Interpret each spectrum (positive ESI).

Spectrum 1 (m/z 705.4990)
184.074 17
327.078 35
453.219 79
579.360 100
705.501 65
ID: Best ion formula, uncertain: C45H70O4P+. This scan alone may not settle the call. tR 65.0 min.
Chance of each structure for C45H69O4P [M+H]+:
  tris(4-nonylphenyl) phosphate, CCCCCCCCCc1ccc(OP(=O)(Oc2ccc(CCCCCCCCC)cc2)Oc2ccc(CCCCCCCCC)cc2)cc1 (0.05)
  tris(2-nonylphenyl) phosphate, CCCCCCCCCc1ccccc1OP(=O)(Oc1ccccc1CCCCCCCCC)Oc1ccccc1CCCCCCCCC (0.05)
  not listed (0.90)
Fragment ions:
  m/z 327.078 C18H16O4P+
  m/z 453.219 C27H34O4P+
  m/z 579.360 C36H52O4P+
  m/z 705.501 C45H70O4P+ precursor

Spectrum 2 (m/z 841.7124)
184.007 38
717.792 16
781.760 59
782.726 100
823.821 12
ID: Best ion formula, uncertain: C49H98N2O6P+. This scan alone may not settle the call. tR 65.0 min.

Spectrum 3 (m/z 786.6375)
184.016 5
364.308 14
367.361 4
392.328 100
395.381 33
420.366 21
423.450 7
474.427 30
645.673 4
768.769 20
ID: Tentatively the lipid PE O-40:2 (C45H88NO7P, [M+H]+). This scan alone may not settle the call. tR 65.1 min.
Fragment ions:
  m/z 184.016 C7H7NO3P+
  m/z 392.328 C21H47NO3P+

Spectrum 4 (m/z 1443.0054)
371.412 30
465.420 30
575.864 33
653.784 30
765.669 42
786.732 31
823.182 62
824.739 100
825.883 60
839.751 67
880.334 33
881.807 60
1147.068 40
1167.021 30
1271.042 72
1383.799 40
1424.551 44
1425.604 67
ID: Best ion formula, uncertain: C79H146NO17P2+. Much of the strong signal is not assigned to this ion. tR 65.1 min.

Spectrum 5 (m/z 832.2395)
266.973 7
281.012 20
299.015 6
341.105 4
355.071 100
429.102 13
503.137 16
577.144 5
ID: Reads as siloxane background ion. This scan alone may not settle the call. tR 65.2 min.

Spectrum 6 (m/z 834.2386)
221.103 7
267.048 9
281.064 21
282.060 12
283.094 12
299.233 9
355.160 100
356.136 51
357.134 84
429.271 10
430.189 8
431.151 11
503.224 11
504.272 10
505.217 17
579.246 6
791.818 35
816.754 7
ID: Reads as siloxane background ion. This scan alone may not settle the call. tR 65.2 min.

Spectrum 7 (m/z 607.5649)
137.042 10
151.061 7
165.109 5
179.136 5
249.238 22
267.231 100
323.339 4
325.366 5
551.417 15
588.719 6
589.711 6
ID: Ion formula C39H75O4+; adduct and structure open. This scan alone may not settle the call. tR 65.2 min.

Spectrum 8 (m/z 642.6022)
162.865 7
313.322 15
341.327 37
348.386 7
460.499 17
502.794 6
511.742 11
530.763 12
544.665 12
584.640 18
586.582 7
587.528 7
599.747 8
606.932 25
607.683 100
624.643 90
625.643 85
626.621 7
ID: Best ion formula, uncertain: C39H80NO5+. tR 65.2 min.

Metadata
Species: Homo sapiens
Mass spectrometer: LTQ Orbitrap Velos
Study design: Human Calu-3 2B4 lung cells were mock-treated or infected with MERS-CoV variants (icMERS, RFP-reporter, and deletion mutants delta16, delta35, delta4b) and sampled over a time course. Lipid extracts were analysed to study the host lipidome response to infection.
Sample metadata: material: Calu-3 2B4 cells; time: 12 hours; treatment: icMERS-CoV infection; method: lipidomics, positive mode
Title: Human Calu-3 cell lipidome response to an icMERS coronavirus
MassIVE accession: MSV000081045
